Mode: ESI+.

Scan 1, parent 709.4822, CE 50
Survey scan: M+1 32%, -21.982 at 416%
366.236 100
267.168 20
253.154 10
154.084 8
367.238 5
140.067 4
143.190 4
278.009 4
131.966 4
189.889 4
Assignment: Ion formula probably C34H66N6NaO8+. Observed at 1.0 min.
Assigned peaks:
  m/z 366.236 C17H33N3NaO4+
  m/z 267.168 C12H24N2NaO3+
  m/z 253.154 C13H21N2O3+
  m/z 154.084 C6H13NNaO2+

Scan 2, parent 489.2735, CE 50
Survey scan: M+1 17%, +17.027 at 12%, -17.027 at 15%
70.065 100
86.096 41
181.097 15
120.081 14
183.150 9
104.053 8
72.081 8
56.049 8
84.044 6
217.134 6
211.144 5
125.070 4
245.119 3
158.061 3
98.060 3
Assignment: By mass alone: 120.081 C8H10N+, 86.096 C5H12N+, 84.044 C4H6NO+, 72.081 C4H10N+, 70.065 C4H8N+, 56.049 C3H6N+. Commonly read as 86.096 (leucine or isoleucine immonium), 70.065 (proline immonium), though other structures fit. No formula scored well. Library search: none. Observed at 1.0 min.

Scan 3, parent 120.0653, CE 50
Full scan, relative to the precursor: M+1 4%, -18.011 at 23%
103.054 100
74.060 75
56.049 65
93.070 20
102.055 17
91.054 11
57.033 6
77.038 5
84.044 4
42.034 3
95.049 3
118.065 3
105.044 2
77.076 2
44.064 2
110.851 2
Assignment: Ion formula C4H10NO3+; adduct and structure open. Observed at 1.1 min.
Assigned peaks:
  m/z 102.055 C4H8NO2+
  m/z 74.060 C3H8NO+
  m/z 57.033 C3H5O+
  m/z 56.049 C3H6N+

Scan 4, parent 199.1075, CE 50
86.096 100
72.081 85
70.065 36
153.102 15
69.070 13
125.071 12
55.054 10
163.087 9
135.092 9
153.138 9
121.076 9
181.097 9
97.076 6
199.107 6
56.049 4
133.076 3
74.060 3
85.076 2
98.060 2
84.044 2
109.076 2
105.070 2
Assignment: Likely formula C9H14N2O3 ([M+H]+, ion C9H15N2O3+). The spectrum may be mixed. Observed at 1.1 min.
Assigned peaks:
  m/z 199.107 C9H15N2O3+ precursor
  m/z 181.097 C9H13N2O2+
  m/z 163.087 C9H11N2O+
  m/z 153.102 C8H13N2O+
  m/z 135.092 C8H11N2+
  m/z 125.071 C6H9N2O+
  m/z 121.076 C7H9N2+
  m/z 97.076 C5H9N2+
  m/z 86.096 C5H12N+
  m/z 72.081 C4H10N+
  m/z 70.065 C4H8N+
  m/z 69.070 C5H9+
  m/z 56.049 C3H6N+
  m/z 55.054 C4H7+

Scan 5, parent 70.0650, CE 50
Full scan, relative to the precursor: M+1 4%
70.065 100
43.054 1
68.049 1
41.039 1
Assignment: Ion formula C4H8N+; adduct and structure open. Observed at 1.1 min.
Assigned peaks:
  m/z 70.065 C4H8N+ precursor
  m/z 43.054 C3H7+
  m/z 41.039 C3H5+

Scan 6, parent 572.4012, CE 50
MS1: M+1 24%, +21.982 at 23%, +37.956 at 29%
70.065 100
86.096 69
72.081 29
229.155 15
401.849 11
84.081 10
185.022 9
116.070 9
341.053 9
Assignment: Ion formula probably C28H54N5O7+. This spectrum alone may not be enough to confirm it. Observed at 1.1 min.
Assigned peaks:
  m/z 229.155 C11H21N2O3+
  m/z 116.070 C5H10NO2+
  m/z 86.096 C5H12N+
  m/z 84.081 C5H10N+
  m/z 72.081 C4H10N+
  m/z 70.065 C4H8N+

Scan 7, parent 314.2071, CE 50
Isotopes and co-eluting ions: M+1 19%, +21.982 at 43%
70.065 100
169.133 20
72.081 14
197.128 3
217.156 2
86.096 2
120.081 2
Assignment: [M+H]+ of C15H27N3O4; a weak lead is Pro-Val-Val, CC(C)C(NC(=O)C(NC(=O)C1CCCN1)C(C)C)C(=O)O or something close to it. Observed at 1.1 min.
Assigned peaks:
  m/z 169.133 C9H17N2O+
  m/z 72.081 C4H10N+
  m/z 70.065 C4H8N+
Chance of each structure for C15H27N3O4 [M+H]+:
  0.67 Pro-Val-Val, CC(C)C(NC(=O)C(NC(=O)C1CCCN1)C(C)C)C(=O)O
  0.33 other

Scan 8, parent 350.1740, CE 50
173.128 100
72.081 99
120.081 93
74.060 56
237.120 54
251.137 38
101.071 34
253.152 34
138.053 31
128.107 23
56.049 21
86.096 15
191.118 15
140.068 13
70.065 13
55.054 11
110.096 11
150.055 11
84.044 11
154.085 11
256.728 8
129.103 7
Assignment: Likely formula C14H27N3O5S ([M+H]+, ion C14H28N3O5S+). This scan alone may not settle the call. The spectrum may be mixed. Observed at 1.1 min.
Assigned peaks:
  m/z 191.118 C11H15N2O+
  m/z 173.128 C8H17N2O2+
  m/z 150.055 C8H8NO2+
  m/z 129.103 C6H13N2O+
  m/z 128.107 C7H14NO+
  m/z 120.081 C8H10N+
  m/z 110.096 C7H12N+
  m/z 101.071 C4H9N2O+
  m/z 86.096 C5H12N+
  m/z 84.044 C4H6NO+
  m/z 74.060 C3H8NO+
  m/z 72.081 C4H10N+
  m/z 70.065 C4H8N+
  m/z 56.049 C3H6N+
  m/z 55.054 C4H7+
Chance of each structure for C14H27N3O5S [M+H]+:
  0.43 Thr-Val-Met, CSCCC(NC(=O)C(NC(=O)C(N)C(C)O)C(C)C)C(=O)O
  0.57 other

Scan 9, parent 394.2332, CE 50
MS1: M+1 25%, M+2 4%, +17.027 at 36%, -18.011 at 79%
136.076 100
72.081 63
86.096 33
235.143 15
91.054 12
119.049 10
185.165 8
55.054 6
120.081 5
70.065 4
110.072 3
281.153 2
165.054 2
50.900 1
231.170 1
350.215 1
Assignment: [M+H]+ of C20H31N3O5; a weak lead is Tyr-Val-Leu, CC(C)CC(NC(=O)C(NC(=O)C(N)Cc1ccc(O)cc1)C(C)C)C(=O)O or something close to it. Observed at 1.0 min.
Assigned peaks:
  m/z 235.143 C13H19N2O2+
  m/z 185.165 C10H21N2O+
  m/z 136.076 C8H10NO+
  m/z 120.081 C8H10N+
  m/z 119.049 C8H7O+
  m/z 91.054 C7H7+
  m/z 86.096 C5H12N+
  m/z 72.081 C4H10N+
  m/z 70.065 C4H8N+
  m/z 55.054 C4H7+
Chance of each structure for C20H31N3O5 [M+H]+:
  0.25 Tyr-Val-Leu, CC(C)CC(NC(=O)C(NC(=O)C(N)Cc1ccc(O)cc1)C(C)C)C(=O)O
  0.07 Tyr-Val-Ile, CCC(C)C(NC(=O)C(NC(=O)C(N)Cc1ccc(O)cc1)C(C)C)C(=O)O
  0.68 other

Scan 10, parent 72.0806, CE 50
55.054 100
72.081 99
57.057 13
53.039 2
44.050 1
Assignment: Ion formula C4H10N+; adduct and structure open. May be an in-source fragment. Observed at 1.0 min.
Assigned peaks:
  m/z 72.081 C4H10N+ precursor
  m/z 55.054 C4H7+

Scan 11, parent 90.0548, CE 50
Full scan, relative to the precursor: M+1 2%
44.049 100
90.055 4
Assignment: Likely formula C3H7NO2 ([M+H]+, ion C3H8NO2+). This scan alone may not settle the call. Observed at 1.1 min.
Assigned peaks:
  m/z 90.055 C3H8NO2+ precursor
  m/z 44.049 C2H6N+
Chance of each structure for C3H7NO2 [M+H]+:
  0.31 Alanine, CC(N)C(=O)O
  0.69 other

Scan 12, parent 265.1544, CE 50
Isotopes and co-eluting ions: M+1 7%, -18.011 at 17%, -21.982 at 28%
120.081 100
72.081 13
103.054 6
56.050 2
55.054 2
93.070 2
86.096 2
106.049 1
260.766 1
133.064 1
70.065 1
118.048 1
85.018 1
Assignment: [M+H]+ of C14H20N2O3; probably Phenylalanylvaline, CC(C)C(NC(=O)C(N)Cc1ccccc1)C(=O)O or a near isomer. Observed at 1.1 min.
Assigned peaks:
  m/z 120.081 C8H10N+
  m/z 103.054 C8H7+
  m/z 72.081 C4H10N+
Chance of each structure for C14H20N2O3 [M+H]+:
  0.79 Phenylalanylvaline, CC(C)C(NC(=O)C(N)Cc1ccccc1)C(=O)O
  0.21 other

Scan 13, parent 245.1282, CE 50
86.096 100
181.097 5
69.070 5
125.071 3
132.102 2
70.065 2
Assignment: [M+H]+ of C14H16N2O2; a weak lead is cyclo(L-Phe-D-Pro), O=C1NC(Cc2ccccc2)C(=O)N2CCCC12 or something close to it. The spectrum may be mixed. Observed at 1.0 min.
Assigned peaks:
  m/z 181.097 C9H13N2O2+
  m/z 86.096 C5H12N+
  m/z 69.070 C5H9+
Chance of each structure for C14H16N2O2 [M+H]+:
  0.44 cyclo(L-Phe-D-Pro), O=C1NC(Cc2ccccc2)C(=O)N2CCCC12
  0.56 other

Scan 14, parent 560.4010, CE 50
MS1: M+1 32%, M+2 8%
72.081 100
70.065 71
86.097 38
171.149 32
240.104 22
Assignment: By mass alone: 171.149 C9H19N2O+, 86.097 C5H12N+, 72.081 C4H10N+, 70.065 C4H8N+. Commonly read as 86.097 (leucine or isoleucine immonium), 70.065 (proline immonium), though other structures fit. No formula scored well. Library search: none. Observed at 1.1 min.

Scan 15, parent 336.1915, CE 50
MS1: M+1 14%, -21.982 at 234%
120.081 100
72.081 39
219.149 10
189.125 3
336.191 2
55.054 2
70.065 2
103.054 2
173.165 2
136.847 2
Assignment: Likely formula C17H25N3O4 ([M+H]+, ion C17H26N3O4+). Observed at 1.1 min.
Assigned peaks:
  m/z 336.191 C17H26N3O4+ precursor
  m/z 219.149 C13H19N2O+
  m/z 120.081 C8H10N+
  m/z 72.081 C4H10N+
Chance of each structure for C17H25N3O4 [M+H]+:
  0.30 Phe-Val-Ala, CC(NC(=O)C(NC(=O)C(N)Cc1ccccc1)C(C)C)C(=O)O
  0.09 Val-Phe-Ala, CC(NC(=O)C(Cc1ccccc1)NC(=O)C(N)C(C)C)C(=O)O
  0.04 Val-Ala-Phe, CC(NC(=O)C(N)C(C)C)C(=O)NC(Cc1ccccc1)C(=O)O
  0.57 other

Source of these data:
Acquired on: Thermo Orbitrap Exploris 240
Run type: pooled QC
This injection: material: Bacterial cells
Dataset: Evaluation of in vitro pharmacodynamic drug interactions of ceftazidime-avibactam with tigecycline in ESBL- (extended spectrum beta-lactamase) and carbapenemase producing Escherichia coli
